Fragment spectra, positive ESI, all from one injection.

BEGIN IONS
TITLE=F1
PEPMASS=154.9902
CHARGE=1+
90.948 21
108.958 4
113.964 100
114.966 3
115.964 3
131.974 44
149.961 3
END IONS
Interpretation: Likely inorganic or metal-containing ion. Estimated probability 0.80. Eluted at 486 s.

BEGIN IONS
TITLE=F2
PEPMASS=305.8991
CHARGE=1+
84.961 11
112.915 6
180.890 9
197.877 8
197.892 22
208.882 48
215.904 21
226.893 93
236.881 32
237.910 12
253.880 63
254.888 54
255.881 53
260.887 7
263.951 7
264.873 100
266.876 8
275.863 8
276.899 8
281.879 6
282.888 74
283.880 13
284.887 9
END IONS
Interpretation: Likely inorganic or metal-containing ion. Estimated probability 0.80. Eluted at 485 s.

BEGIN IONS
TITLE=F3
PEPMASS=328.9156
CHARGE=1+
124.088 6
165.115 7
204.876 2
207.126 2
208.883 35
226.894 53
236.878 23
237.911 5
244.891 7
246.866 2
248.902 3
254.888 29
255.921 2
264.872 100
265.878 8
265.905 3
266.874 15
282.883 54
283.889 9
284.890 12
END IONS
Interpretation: Likely inorganic or metal-containing ion. Estimated probability 0.80. Eluted at 483 s.

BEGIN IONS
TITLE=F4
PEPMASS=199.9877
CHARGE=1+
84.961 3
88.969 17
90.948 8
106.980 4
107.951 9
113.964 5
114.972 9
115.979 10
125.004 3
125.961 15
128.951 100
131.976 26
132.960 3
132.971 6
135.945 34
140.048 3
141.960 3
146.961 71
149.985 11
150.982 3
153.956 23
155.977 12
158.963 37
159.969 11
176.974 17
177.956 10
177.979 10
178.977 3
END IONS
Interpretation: Likely inorganic or metal-containing ion. Estimated probability 0.80. Eluted at 482 s.

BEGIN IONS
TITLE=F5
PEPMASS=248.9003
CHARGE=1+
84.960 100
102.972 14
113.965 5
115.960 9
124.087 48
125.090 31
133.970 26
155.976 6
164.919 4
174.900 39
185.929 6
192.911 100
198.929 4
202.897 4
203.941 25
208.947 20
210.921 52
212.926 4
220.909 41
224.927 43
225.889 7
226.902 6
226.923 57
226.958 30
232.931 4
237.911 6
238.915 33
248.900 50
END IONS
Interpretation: Likely inorganic or metal-containing ion. Estimated probability 0.80. Eluted at 481 s.

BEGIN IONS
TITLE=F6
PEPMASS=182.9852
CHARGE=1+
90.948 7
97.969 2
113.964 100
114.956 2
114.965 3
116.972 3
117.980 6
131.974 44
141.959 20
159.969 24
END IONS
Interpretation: Likely inorganic or metal-containing ion. Estimated probability 0.80. Eluted at 482 s.

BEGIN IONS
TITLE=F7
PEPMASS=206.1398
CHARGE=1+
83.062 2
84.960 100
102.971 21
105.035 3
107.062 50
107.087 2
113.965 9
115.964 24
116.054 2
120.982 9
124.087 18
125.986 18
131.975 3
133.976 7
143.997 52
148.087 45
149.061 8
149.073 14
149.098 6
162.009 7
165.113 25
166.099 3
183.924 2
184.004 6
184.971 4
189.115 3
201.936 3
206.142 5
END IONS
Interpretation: Best ion formula, uncertain: C10H16N5+. The call may need more than this one scan. Much of the strong signal is not assigned to this ion. Eluted at 482 s.

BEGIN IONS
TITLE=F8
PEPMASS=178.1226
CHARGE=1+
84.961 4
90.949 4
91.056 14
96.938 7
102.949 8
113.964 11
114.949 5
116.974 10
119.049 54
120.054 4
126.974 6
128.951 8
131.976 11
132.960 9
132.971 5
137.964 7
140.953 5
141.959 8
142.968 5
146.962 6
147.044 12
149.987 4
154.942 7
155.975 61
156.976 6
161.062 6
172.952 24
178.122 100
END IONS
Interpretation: Best ion formula, uncertain: C11H16NO+. Eluted at 481 s.

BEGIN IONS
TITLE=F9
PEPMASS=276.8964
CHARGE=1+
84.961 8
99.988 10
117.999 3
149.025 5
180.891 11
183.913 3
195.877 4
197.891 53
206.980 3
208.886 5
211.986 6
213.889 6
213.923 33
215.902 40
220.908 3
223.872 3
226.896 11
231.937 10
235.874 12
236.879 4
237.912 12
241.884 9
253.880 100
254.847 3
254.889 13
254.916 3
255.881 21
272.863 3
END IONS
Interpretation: Likely inorganic or metal-containing ion. Estimated probability 0.80. Eluted at 483 s.

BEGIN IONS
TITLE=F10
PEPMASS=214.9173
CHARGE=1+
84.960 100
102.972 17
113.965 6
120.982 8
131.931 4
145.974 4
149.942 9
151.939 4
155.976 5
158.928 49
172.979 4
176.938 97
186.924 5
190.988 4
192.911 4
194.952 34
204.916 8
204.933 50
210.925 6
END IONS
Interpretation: Likely inorganic or metal-containing ion. Estimated probability 0.80. Eluted at 483 s.

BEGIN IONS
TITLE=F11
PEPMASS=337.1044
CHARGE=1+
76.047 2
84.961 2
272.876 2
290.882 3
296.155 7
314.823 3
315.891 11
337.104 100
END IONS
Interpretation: Ion formula C18H18NaO5+; adduct and structure open. Another ion of the same compound would help confirm this. Eluted at 483 s.

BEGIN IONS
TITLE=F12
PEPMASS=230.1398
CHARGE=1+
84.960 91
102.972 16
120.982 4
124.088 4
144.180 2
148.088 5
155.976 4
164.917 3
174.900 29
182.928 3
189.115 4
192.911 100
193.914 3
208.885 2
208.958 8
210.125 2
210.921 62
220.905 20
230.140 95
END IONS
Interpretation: Best ion formula, uncertain: C12H16N5+. Much of the strong signal is not assigned to this ion. Eluted at 486 s.

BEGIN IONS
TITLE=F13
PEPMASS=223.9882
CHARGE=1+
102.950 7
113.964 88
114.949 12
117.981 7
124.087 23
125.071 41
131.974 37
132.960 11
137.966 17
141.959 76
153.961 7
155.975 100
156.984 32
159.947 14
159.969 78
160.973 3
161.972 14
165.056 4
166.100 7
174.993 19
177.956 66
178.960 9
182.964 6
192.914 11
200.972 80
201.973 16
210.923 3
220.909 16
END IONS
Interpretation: Likely inorganic or metal-containing ion. Estimated probability 0.80. Eluted at 484 s.

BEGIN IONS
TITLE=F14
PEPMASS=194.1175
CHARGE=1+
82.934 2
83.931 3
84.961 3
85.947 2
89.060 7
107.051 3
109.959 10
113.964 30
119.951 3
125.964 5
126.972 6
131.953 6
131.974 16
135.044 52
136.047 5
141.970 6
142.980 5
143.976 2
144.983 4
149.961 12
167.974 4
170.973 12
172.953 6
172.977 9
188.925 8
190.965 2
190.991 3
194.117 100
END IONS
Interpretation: Best ion formula, uncertain: C11H16NO2+. Eluted at 485 s.

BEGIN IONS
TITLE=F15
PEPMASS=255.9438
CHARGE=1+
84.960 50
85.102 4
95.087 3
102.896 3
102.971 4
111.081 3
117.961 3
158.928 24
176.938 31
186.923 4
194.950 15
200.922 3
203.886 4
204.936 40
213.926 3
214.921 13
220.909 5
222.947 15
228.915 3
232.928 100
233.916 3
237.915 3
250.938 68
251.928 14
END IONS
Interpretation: Likely inorganic or metal-containing ion. Estimated probability 0.80. Eluted at 484 s.

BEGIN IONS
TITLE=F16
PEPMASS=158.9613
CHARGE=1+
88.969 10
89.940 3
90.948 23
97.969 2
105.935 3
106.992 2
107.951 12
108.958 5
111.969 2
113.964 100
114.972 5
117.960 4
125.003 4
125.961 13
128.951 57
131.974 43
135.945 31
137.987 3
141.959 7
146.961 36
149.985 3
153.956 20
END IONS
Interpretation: Likely inorganic or metal-containing ion. Estimated probability 0.80. Eluted at 485 s.

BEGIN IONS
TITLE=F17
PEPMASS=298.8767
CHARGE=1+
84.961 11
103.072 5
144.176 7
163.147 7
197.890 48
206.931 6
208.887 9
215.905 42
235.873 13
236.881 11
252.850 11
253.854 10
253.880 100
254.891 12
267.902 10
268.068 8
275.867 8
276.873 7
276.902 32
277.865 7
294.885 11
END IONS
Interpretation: Likely inorganic or metal-containing ion. Estimated probability 0.80. Eluted at 485 s.

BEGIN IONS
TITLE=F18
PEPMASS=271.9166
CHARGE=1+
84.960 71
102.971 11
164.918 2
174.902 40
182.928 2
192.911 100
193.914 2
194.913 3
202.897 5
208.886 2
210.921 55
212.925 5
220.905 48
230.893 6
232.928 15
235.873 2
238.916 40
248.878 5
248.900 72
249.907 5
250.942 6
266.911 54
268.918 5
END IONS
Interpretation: Likely inorganic or metal-containing ion. Estimated probability 0.80. Eluted at 484 s.

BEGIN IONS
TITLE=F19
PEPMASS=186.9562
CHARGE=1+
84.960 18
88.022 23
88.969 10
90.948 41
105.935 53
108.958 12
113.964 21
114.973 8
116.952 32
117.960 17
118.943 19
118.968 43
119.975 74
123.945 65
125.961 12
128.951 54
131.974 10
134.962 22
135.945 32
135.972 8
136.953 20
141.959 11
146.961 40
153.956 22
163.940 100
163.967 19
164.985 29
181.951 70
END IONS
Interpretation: Likely inorganic or metal-containing ion. Estimated probability 0.80. Eluted at 486 s.

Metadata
Listed for the study as a whole: Homo sapiens, environmental samples
Acquired on: Orbitrap (Q-Exactive)
Preparation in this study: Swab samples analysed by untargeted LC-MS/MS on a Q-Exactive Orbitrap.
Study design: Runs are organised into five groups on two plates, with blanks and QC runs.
This injection: material: swab
